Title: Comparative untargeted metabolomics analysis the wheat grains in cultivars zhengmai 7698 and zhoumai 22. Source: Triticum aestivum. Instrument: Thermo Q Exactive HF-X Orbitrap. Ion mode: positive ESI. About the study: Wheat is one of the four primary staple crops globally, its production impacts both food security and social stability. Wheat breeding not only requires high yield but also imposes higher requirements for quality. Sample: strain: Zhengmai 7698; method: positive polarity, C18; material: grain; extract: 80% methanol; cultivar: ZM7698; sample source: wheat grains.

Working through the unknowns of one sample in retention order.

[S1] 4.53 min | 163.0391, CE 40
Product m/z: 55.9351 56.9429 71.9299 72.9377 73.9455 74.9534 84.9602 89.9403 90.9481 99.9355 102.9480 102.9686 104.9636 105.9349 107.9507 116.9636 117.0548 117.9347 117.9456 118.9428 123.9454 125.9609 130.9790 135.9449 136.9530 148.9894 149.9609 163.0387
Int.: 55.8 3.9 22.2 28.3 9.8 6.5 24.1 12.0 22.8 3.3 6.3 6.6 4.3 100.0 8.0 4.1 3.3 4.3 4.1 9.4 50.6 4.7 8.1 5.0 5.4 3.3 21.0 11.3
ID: Reads as inorganic or metal-containing ion. Confidence 0.80. The spectrum may be mixed.

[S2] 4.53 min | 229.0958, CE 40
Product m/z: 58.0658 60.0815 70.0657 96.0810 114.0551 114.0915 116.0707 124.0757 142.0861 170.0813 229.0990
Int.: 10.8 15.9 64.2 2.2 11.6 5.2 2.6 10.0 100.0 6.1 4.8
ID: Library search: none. No confident formula. Low-mass fragments fit 114.0915 C6H12NO+, 114.0551 C5H8NO2+, 70.0657 C4H8N+, 60.0815 C3H10N+, 58.0658 C3H8N+. The spectrum may be mixed.

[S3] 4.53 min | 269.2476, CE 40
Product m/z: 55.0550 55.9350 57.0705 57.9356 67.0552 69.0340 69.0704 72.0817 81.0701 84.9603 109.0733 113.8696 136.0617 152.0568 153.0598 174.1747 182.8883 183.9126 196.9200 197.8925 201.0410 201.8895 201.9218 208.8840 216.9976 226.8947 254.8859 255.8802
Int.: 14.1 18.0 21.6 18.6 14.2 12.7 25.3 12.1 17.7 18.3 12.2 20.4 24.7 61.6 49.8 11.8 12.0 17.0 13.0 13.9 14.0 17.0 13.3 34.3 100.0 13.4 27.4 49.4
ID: Tentative composition C17H33O2+. Much of the strong signal is not assigned to this ion. The spectrum may be mixed.

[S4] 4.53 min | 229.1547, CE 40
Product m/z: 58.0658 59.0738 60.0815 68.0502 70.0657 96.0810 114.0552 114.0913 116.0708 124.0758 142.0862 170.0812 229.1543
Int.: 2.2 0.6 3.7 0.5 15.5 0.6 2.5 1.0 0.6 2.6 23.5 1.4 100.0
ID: Likely Tmap, CC(C(=O)N1CCCC1C(=O)[O-])[N+](C)(C)C (C11H21N2O3, [M]+). Class: Carboxylic acids and derivatives. Confidence 0.71.
Fragment ions: 229.1543: C11H21N2O3+ (precursor); 170.0812: C8H12NO3+ (loss of C3H9N); 142.0862: C7H12NO2+ (loss of C4H9NO); 124.0758: C7H10NO+; 114.0913: C6H12NO+; 114.0552: C5H8NO2+; 70.0657: C4H8N+ pyrrolinium (proline/pyrrolidine immonium); 60.0815: C3H10N+ protonated trimethylamine; 58.0658: C3H8N+
Possible structures for C11H20N2O3 [M]+ (probability): Tmap, CC(C(=O)N1CCCC1C(=O)[O-])[N+](C)(C)C (71%); something else (29%)

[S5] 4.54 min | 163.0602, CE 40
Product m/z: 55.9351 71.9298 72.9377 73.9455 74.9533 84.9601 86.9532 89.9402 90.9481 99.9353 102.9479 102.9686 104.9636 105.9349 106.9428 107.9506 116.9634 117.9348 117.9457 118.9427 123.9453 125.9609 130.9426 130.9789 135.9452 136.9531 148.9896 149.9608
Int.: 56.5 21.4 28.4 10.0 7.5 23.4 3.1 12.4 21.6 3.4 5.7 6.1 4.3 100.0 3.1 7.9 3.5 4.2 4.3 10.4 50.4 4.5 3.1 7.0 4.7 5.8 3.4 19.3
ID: Reads as inorganic or metal-containing ion. Confidence 0.80. The spectrum may be mixed.

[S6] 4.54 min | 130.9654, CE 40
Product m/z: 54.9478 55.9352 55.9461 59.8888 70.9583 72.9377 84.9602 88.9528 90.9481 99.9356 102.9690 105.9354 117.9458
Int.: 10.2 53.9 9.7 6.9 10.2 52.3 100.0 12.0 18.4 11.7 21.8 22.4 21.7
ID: Reads as inorganic or metal-containing ion. Confidence 0.80. The spectrum may be mixed.

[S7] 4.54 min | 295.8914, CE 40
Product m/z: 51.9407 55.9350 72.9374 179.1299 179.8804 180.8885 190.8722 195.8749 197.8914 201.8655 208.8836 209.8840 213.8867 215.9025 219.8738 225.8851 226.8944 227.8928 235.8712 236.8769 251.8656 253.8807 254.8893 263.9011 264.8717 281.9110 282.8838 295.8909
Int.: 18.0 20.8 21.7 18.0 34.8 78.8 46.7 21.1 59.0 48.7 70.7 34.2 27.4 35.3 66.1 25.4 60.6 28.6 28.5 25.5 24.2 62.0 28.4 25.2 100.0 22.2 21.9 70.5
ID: Reads as inorganic or metal-containing ion. Confidence 0.80.

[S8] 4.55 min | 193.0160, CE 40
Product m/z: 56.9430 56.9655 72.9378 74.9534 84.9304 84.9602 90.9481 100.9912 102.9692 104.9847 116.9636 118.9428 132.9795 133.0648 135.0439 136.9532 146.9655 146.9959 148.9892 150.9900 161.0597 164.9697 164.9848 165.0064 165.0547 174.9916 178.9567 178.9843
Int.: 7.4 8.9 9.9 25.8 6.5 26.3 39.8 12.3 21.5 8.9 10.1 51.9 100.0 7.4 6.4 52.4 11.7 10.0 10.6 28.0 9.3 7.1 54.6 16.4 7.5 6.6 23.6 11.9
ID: Reads as inorganic or metal-containing ion. Confidence 0.80. The spectrum may be mixed.
